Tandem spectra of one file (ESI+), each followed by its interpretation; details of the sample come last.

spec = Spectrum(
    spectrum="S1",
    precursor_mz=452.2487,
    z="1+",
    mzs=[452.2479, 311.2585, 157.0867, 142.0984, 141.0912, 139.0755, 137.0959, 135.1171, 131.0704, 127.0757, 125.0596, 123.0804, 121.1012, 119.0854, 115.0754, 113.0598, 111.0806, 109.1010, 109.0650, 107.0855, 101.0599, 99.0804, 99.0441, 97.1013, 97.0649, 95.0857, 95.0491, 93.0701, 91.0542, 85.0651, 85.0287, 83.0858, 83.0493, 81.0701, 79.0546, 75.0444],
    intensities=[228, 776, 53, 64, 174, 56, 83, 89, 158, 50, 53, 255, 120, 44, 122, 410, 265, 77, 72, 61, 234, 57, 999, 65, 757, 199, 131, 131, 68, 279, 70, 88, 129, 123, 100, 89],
    label=["C20H38NO10+ precursor", "C19H35O3+ loss of CH3NO7", "C8H13O3+", "", "C8H13O2+", "C8H11O2+", "C9H13O+", "C10H15+", "C6H11O3+", "C7H11O2+", "C7H9O2+", "", "C9H13+", "C9H11+", "C6H11O2+", "C6H9O2+", "C7H11O+", "C8H13+", "C7H9O+", "C8H11+", "C5H9O2+", "C6H11O+", "C5H7O2+", "C7H13+", "C6H9O+", "C7H11+", "C6H7O+", "C7H9+", "C7H7+", "C5H9O+", "C4H5O2+", "C6H11+", "C5H7O+", "C6H9+", "C6H7+", "C3H7O2+"]
)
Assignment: Likely formula C20H34O10 ([M+NH4]+, ion C20H38NO10+). This ion alone may not settle the call. Confidence 0.80. RT 5.6 min.

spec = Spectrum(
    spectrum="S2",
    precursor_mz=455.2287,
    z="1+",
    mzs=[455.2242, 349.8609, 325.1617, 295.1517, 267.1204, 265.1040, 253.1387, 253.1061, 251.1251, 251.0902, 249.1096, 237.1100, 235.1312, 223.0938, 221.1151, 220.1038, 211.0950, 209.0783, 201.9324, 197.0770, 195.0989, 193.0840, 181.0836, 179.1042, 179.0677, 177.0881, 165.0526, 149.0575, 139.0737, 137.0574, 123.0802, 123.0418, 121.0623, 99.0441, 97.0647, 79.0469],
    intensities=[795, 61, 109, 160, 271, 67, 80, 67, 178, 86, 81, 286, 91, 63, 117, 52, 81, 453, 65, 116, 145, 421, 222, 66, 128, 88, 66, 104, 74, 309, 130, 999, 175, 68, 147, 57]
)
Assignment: Small ions: 99.0441 C5H7O2+, 97.0647 C6H9O+. RT 5.4 min.

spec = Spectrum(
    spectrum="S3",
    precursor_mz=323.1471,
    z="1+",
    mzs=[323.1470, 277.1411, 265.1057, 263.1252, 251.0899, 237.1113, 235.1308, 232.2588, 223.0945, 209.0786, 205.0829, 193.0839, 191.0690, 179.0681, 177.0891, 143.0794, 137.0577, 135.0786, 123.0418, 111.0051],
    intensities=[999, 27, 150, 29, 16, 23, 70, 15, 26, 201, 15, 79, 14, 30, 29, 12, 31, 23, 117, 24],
    label=["C15H24NaO6+ precursor", "C14H22NaO4+ loss of CH2O2", "C12H18NaO5+ loss of C3H6O", "C13H20NaO4+ loss of C2H4O2", "C11H16NaO5+ loss of C4H8O", "", "C12H20NaO3+ loss of C3H4O3", "", "C10H16NaO4+ loss of C5H8O2", "C9H14NaO4+ loss of C6H10O2", "C10H14NaO3+ loss of C5H10O3", "", "", "", "C9H14NaO2+ loss of C6H10O4", "", "", "C7H12NaO+ loss of C8H12O5", "", "C3H4NaO3+"]
)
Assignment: Likely formula C15H24O6 ([M+Na]+, ion C15H24NaO6+). Confidence 0.86. RT 4.4 min.

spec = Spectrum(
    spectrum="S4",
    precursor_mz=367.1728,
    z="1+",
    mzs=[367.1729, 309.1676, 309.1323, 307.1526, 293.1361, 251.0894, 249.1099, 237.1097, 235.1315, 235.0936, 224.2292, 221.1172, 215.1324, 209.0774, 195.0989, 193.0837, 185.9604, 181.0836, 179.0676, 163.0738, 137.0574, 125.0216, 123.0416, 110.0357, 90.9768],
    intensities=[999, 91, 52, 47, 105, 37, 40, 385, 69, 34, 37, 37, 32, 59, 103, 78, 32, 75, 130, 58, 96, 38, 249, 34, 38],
    label=["C17H28NaO7+ precursor", "C15H26NaO5+ loss of C2H2O2", "", "C15H24NaO5+ loss of C2H4O2", "C14H22NaO5+ loss of C3H6O2", "C11H16NaO5+ loss of C6H12O2", "C12H18NaO4+ loss of C5H10O3", "", "C12H20NaO3+ loss of C5H8O4", "C11H16NaO4+ loss of C6H12O3", "", "C13H17O3+ loss of C4H11NaO4", "", "", "", "", "", "", "", "C8H12NaO2+", "", "C4H6NaO3+", "", "", ""]
)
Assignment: Likely formula C17H28O7 ([M+Na]+, ion C17H28NaO7+). Confidence 0.82. RT 4.4 min.

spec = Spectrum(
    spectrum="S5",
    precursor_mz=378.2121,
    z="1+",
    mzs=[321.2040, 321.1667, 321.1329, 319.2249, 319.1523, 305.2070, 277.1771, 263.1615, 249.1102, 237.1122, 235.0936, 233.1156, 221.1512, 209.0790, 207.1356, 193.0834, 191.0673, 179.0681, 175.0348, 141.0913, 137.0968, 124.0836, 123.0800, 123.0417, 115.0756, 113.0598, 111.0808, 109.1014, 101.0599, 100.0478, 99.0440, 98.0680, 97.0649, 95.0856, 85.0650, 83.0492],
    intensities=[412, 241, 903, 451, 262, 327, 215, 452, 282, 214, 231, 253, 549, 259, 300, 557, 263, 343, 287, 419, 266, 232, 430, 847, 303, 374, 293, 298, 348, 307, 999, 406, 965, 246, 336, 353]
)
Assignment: Best ion formula, uncertain: C17H32NO8+. Some main peaks are unassigned, so the spectrum may be mixed. RT 5.7 min.

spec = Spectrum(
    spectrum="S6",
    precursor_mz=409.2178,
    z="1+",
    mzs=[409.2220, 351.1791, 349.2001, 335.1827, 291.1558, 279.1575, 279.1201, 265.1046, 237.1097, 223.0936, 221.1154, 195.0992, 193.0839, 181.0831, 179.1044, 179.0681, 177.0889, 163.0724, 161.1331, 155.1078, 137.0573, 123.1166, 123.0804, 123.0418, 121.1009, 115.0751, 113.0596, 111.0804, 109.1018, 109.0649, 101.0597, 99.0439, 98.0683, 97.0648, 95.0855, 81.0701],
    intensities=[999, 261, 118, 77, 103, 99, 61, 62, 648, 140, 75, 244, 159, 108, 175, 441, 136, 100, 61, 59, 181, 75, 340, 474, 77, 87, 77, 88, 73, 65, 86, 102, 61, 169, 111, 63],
    label=["C20H34NaO7+ precursor", "C17H28NaO6+ loss of C3H6O", "C20H29O5+ loss of H5NaO2", "C17H28NaO5+ loss of C3H6O2", "", "C14H24NaO4+ loss of C6H10O3", "C13H20NaO5+ loss of C7H14O2", "C12H18NaO5+ loss of C8H16O2", "", "C10H16NaO4+ loss of C10H18O3", "C11H18NaO3+ loss of C9H16O4", "", "", "", "C9H16NaO2+", "", "C9H14NaO2+", "C8H12NaO2+", "C12H17+", "", "", "C9H15+", "", "", "C9H13+", "C6H11O2+", "C6H9O2+", "C7H11O+", "C8H13+", "C7H9O+", "C5H9O2+", "C5H7O2+", "", "C6H9O+", "C7H11+", "C6H9+"]
)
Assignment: Likely formula C20H34O7 ([M+Na]+, ion C20H34NaO7+). Confidence 0.85. RT 6.0 min.

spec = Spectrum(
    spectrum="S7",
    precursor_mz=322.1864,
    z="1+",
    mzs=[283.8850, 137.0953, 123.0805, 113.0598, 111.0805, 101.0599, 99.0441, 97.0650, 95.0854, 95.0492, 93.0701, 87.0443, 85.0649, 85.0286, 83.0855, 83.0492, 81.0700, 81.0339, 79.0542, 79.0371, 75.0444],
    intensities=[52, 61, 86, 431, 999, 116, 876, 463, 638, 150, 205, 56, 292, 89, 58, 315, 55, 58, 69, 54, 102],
    label=["", "C9H13O+ loss of C5H15NO6", "", "C6H9O2+", "C7H11O+", "C5H9O2+", "C5H7O2+", "C6H9O+", "C7H11+", "C6H7O+", "C7H9+", "C4H7O2+", "C5H9O+", "C4H5O2+", "C6H11+", "C5H7O+", "C6H9+", "C5H5O+", "C6H7+", "", "C3H7O2+"]
)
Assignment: Likely formula C14H24O7 ([M+NH4]+, ion C14H28NO7+). Confidence 0.75. RT 4.9 min.

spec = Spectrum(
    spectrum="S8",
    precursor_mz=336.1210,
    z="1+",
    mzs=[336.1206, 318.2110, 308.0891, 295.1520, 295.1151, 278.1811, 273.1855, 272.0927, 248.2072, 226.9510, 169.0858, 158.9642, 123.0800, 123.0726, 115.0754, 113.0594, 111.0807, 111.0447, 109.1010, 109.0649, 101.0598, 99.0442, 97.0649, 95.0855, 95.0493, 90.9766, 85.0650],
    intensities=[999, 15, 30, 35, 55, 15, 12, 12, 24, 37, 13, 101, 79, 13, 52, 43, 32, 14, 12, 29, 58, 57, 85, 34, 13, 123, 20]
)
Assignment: Precursor loses C2H4 to 308.0891. Small ions: 115.0754 C6H11O2+, 113.0594 C6H9O2+, 111.0807 C7H11O+, 111.0447 C6H7O2+, 109.1010 C8H13+, 109.0649 C7H9O+, 101.0598 C5H9O2+, 99.0442 C5H7O2+, 97.0649 C6H9O+, 95.0855 C7H11+, 95.0493 C6H7O+, 85.0650 C5H9O+. RT 5.7 min.

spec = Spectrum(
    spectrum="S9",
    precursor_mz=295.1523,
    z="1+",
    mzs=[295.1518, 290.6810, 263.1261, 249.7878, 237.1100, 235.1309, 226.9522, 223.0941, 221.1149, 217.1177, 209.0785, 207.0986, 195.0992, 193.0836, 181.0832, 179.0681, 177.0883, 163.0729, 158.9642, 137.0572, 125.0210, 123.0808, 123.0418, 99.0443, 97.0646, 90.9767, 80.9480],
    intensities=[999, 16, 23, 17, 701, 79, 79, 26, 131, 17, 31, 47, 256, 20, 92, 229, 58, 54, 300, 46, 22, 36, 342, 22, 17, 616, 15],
    label=["C14H24NaO5+ precursor", "", "", "", "", "C12H20NaO3+ loss of C2H4O2", "", "", "C11H18NaO3+ loss of C3H6O2", "", "C9H14NaO4+ loss of C5H10O", "C10H16NaO3+ loss of C4H8O2", "", "", "", "", "C9H14NaO2+ loss of C5H10O3", "C8H12NaO2+ loss of C6H12O3", "", "", "", "", "", "", "", "", ""]
)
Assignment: Best ion formula, uncertain: C14H24NaO5+. Confidence 0.58. RT 4.4 min.

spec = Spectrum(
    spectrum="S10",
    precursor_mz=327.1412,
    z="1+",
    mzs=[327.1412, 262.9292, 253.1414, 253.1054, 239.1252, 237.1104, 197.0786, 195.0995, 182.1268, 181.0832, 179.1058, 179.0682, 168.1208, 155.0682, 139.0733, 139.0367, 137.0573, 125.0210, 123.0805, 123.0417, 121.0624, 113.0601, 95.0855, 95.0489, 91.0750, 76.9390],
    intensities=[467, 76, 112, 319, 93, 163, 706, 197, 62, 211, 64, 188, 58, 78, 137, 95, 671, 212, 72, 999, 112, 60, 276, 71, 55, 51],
    label=["C14H24NaO7+ precursor", "", "C12H22NaO4+ loss of C2H2O3", "C11H18NaO5+ loss of C3H6O2", "C11H20NaO4+ loss of C3H4O3", "", "C8H14NaO4+ loss of C6H10O3", "", "", "", "C11H15O2+ loss of C3H9NaO5", "", "", "C6H12NaO3+ loss of C8H12O4", "C6H12NaO2+ loss of C8H12O5", "C5H8NaO3+ loss of C9H16O4", "", "C4H6NaO3+", "", "", "C6H10NaO+", "C6H9O2+", "C7H11+", "C6H7O+", "C4H11O2+", ""]
)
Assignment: Best ion formula, uncertain: C14H24NaO7+. Confidence 0.62. RT 4.5 min.

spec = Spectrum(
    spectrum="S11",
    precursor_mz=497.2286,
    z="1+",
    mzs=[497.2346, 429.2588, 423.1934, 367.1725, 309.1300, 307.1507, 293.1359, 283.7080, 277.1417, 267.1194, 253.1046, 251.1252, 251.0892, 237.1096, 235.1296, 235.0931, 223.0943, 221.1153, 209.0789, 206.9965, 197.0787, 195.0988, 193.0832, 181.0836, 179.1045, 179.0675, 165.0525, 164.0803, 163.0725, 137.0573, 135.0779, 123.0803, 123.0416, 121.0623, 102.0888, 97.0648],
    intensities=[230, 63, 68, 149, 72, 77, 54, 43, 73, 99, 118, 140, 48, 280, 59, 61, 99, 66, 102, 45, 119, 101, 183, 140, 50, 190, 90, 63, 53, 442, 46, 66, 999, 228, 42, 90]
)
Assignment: Small ions: 97.0648 C6H9O+. RT 5.9 min.

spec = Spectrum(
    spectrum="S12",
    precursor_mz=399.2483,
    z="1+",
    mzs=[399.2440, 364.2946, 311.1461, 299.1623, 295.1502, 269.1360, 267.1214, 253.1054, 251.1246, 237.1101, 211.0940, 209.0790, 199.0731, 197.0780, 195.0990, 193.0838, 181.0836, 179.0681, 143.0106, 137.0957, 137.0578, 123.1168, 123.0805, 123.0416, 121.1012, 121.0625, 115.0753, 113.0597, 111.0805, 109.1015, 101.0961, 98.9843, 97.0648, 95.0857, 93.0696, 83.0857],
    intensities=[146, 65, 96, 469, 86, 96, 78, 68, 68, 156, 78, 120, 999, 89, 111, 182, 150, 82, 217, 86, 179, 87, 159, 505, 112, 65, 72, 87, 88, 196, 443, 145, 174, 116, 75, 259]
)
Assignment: Small ions: 123.1168 C9H15+, 121.1012 C9H13+, 115.0753 C6H11O2+, 113.0597 C6H9O2+, 111.0805 C7H11O+, 109.1015 C8H13+, 101.0961 C6H13O+, 97.0648 C6H9O+, 95.0857 C7H11+, 93.0696 C7H9+, 83.0857 C6H11+. RT 6.0 min.

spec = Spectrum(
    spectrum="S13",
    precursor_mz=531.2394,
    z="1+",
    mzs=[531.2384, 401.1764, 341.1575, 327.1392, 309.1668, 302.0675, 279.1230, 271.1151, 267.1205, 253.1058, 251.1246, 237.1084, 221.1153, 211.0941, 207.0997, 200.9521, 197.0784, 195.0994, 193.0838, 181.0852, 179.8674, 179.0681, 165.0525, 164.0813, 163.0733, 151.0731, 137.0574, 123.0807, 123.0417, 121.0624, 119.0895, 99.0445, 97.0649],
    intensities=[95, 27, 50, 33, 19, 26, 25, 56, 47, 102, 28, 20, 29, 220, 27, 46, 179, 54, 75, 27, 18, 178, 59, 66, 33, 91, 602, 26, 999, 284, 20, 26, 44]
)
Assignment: Formula candidates: C27H40NaO7S+ (92% of fragment height). RT 5.6 min.

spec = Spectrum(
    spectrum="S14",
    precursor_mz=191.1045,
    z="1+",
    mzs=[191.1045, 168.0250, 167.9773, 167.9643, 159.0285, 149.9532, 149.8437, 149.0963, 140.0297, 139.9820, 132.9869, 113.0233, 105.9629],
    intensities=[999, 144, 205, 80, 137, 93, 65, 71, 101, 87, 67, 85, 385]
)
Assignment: Small ions: 149.0963 C10H13O+. RT 4.4 min.

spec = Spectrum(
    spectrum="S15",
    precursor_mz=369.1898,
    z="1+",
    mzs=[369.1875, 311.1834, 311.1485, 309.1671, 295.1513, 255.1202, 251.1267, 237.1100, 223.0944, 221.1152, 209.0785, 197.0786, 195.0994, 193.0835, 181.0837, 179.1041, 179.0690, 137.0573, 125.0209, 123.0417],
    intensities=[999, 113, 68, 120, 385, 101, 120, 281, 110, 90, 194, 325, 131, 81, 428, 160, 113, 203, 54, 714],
    label=["C17H30NaO7+ precursor", "C15H28NaO5+ loss of C2H2O2", "", "C15H26NaO5+ loss of C2H4O2", "C14H24NaO5+ loss of C3H6O2", "C11H20NaO5+ loss of C6H10O2", "", "", "C10H16NaO4+ loss of C7H14O3", "C11H18NaO3+ loss of C6H12O4", "C9H14NaO4+ loss of C8H16O3", "C8H14NaO4+ loss of C9H16O3", "", "", "", "C9H16NaO2+ loss of C8H14O5", "", "", "C4H6NaO3+", ""]
)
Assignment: Likely formula C17H30O7 ([M+Na]+, ion C17H30NaO7+). Confidence 0.81. RT 4.3 min.

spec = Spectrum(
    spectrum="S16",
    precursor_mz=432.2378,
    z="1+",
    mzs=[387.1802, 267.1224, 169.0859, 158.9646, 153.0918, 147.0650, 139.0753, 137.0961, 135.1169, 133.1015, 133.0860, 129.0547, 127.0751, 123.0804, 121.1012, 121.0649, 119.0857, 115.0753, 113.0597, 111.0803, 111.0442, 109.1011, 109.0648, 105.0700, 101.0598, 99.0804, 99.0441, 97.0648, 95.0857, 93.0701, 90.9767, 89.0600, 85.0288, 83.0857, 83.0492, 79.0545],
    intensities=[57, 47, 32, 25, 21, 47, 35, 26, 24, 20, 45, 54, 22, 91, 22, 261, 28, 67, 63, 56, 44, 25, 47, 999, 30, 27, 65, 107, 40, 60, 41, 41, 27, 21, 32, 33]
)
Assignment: Formula candidates: C24H34NO6+ (96% of fragment height). If C24H34NO6+: peaks explained: 387.1802 C22H27O6+, 267.1224 C14H19O5+, 147.0650 C6H11O4+, 129.0547 C6H9O3+, 121.0649 C8H9O+, 115.0753 C6H11O2+, 113.0597 C6H9O2+, 111.0803 C7H11O+, 111.0442 C6H7O2+, 109.0648 C7H9O+, 105.0700 C8H9+, 99.0441 C5H7O2+, 97.0648 C6H9O+, 95.0857 C7H11+, 93.0701 C7H9+. RT 5.4 min.

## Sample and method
MS platform: Q Exactive
Study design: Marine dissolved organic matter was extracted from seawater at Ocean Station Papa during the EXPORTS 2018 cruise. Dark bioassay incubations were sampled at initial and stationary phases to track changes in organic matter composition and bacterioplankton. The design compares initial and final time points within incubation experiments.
Run type: blank
Dataset: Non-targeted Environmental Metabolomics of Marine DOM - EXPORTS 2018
